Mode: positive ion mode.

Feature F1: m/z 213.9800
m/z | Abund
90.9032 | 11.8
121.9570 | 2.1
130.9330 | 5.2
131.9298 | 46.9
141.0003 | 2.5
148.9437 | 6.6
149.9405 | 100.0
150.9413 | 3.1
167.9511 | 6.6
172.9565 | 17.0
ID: Likely inorganic or metal-containing ion. It comes off at 6.0 min.

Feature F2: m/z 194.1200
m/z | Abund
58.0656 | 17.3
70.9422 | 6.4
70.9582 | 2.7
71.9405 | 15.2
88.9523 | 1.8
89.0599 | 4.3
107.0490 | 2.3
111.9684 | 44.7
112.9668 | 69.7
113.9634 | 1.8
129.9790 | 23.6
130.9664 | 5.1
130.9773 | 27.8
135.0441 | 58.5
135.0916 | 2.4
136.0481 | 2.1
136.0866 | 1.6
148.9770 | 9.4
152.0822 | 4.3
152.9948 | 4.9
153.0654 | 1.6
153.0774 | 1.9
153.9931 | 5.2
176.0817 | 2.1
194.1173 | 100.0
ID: Likely formula C11H15NO2 ([M+H]+, ion C11H16NO2+). Some main peaks are unassigned, so the spectrum may be mixed. It comes off at 6.0 min.

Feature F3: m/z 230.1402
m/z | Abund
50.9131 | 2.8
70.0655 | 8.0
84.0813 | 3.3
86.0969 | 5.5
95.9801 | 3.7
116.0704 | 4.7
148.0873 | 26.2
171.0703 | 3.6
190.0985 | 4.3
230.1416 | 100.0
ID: Mass differences fit C6H10O4 to 84.0813. Low-mass fragments fit 116.0704 C5H10NO2+, 86.0969 C5H12N+, 84.0813 C5H10N+, 70.0655 C4H8N+. It comes off at 6.1 min.

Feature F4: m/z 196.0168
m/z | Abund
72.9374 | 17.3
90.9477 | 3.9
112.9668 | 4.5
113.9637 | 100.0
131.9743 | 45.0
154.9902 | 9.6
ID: Likely inorganic or metal-containing ion. It comes off at 6.0 min.

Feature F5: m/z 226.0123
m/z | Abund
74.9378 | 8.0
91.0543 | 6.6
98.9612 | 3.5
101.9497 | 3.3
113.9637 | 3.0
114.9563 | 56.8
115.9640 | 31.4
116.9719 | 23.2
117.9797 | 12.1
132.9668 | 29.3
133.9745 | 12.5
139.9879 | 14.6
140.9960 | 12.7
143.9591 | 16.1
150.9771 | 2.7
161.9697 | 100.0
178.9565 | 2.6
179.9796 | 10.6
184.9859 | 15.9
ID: Likely inorganic or metal-containing ion. It comes off at 6.0 min.

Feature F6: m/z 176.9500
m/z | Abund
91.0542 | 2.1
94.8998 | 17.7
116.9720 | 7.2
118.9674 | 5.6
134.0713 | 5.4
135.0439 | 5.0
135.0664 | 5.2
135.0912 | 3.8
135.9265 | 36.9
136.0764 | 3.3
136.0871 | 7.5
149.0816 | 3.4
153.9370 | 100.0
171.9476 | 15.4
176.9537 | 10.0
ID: Likely inorganic or metal-containing ion. This scan alone may not settle the call. It comes off at 6.0 min.

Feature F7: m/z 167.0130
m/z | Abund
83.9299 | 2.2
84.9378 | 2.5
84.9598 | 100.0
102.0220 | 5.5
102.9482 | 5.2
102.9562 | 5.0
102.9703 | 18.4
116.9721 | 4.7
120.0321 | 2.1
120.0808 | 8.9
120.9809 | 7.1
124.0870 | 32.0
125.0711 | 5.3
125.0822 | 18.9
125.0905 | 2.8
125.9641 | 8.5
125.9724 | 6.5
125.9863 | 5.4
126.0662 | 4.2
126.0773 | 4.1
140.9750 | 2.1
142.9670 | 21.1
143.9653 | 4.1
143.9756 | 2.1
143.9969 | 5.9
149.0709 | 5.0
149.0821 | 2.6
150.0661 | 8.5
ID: Likely inorganic or metal-containing ion. This scan alone may not settle the call. It comes off at 6.1 min.

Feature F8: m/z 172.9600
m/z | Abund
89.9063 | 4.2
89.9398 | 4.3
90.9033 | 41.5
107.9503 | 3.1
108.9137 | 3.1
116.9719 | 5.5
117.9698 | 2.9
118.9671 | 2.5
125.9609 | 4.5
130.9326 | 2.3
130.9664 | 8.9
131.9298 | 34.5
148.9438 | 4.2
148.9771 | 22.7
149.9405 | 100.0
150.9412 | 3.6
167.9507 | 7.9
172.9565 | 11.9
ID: Likely inorganic or metal-containing ion. It comes off at 6.0 min.

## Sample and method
Mass spectrometer: Q Exactive
Sample: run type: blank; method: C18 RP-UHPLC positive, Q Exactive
Study: cheese cultures - Jan 2018
